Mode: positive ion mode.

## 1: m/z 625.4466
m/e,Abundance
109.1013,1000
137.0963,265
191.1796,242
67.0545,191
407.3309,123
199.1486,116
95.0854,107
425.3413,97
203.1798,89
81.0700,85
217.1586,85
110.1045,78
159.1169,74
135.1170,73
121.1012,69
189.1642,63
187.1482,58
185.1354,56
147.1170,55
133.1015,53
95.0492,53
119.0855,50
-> C39H61O6+; most likely C39H60O6 as [M+H]+. No structure assigned. Class: Prenol lipids. Estimated probability 0.80. RT = 276 s.
Peak formulas, by exact mass: 67.0545 C5H7+; 81.0700 C6H9+; 95.0492 C6H7O+; 95.0854 C7H11+; 109.1013 C8H13+; 119.0855 C9H11+; 121.1012 C9H13+; 133.1015 C10H13+; 135.1170 C10H15+; 137.0963 C9H13O+; 147.1170 C11H15+; 159.1169 C12H15+; 187.1482 C14H19+; 189.1642 C14H21+; 191.1796 C14H23+; 199.1486 C15H19+; 203.1798 C15H23+; 217.1586 C15H21O+; 407.3309 C29H43O+; 425.3413 C29H45O2+

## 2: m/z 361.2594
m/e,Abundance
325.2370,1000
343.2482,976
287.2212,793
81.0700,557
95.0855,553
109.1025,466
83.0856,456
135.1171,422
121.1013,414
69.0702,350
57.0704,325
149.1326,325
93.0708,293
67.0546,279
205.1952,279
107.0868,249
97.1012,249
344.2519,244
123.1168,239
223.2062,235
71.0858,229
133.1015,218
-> A weak lead: MG 16:1;O2, C19H36O6, [M+H]+. Estimated probability 0.57. RT = 294 s.
Peak formulas, by exact mass: 57.0704 C4H9+; 67.0546 C5H7+; 69.0702 C5H9+; 71.0858 C5H11+; 81.0700 C6H9+; 83.0856 C6H11+; 93.0708 C7H9+; 95.0855 C7H11+; 97.1012 C7H13+; 107.0868 C8H11+; 121.1013 C9H13+; 123.1168 C9H15+; 133.1015 C10H13+; 135.1171 C10H15+; 149.1326 C11H17+; 223.2062 C15H27O+; 287.2212 C16H31O4+; 325.2370 C19H33O4+; 343.2482 C19H35O5+

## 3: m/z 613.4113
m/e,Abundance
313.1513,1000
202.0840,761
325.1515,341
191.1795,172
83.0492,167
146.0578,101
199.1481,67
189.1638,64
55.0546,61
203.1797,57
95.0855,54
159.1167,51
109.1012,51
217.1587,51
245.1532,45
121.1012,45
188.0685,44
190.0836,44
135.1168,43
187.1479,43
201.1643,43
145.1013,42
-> Fragments with one fitting formula: 159.1167 C12H15+, 109.1012 C8H13+, 95.0855 C7H11+, 55.0546 C4H7+. RT = 272 s

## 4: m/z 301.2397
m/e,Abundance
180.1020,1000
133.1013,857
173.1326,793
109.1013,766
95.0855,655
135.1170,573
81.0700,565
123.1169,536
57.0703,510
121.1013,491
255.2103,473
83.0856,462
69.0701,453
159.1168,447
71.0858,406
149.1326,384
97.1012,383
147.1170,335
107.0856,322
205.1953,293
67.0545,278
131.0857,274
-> C17H33O4+; most likely C17H32O4 as [M+H]+. No structure assigned. Estimated probability 0.75. RT = 328 s.
Peak formulas, by exact mass: 57.0703 C4H9+; 67.0545 C5H7+; 69.0701 C5H9+; 71.0858 C5H11+; 81.0700 C6H9+; 83.0856 C6H11+; 95.0855 C7H11+; 97.1012 C7H13+; 107.0856 C8H11+; 109.1013 C8H13+; 121.1013 C9H13+; 123.1169 C9H15+; 131.0857 C10H11+; 133.1013 C10H13+; 135.1170 C10H15+; 147.1170 C11H15+; 149.1326 C11H17+; 159.1168 C12H15+; 205.1953 C15H25+

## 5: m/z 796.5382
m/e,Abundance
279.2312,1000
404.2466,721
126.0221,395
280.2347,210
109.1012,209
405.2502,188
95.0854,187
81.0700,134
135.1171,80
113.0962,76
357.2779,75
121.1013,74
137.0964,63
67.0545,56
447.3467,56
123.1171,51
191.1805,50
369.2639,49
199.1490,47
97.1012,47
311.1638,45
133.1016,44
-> Fragments with one fitting formula: 135.1171 C10H15+, 123.1171 C9H15+, 121.1013 C9H13+, 109.1012 C8H13+, 95.0854 C7H11+, 81.0700 C6H9+, 67.0545 C5H7+. RT = 300 s

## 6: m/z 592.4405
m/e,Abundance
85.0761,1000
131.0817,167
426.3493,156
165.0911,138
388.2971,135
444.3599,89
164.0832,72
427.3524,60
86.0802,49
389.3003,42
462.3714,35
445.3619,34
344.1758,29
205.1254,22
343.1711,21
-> Ion formula probably C29H63NNaO9+. This ion alone may not settle the call. Much of the strong signal is not assigned to this ion. RT = 345 s

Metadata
Species: Mus musculus
Acquired on: Q-Exactive
Study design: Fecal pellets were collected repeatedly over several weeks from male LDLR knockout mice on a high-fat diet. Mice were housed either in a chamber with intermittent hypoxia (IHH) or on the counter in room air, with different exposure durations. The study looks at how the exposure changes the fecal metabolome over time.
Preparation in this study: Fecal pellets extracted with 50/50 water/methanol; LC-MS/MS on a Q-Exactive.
Extract: 50/50 water/methanol
Material: feces
Latitude and longitude as deposited: 32.84 N, 117.26 W
Genotype: LDLR knockout
Treatment: intermittent hypoxia (IHH)
Dose: 6 weeks
Time: collection 10
Medium: high-fat diet
Setting: In chamber
Cage: 6
Project: Mouse Fecal Metabolites
Repository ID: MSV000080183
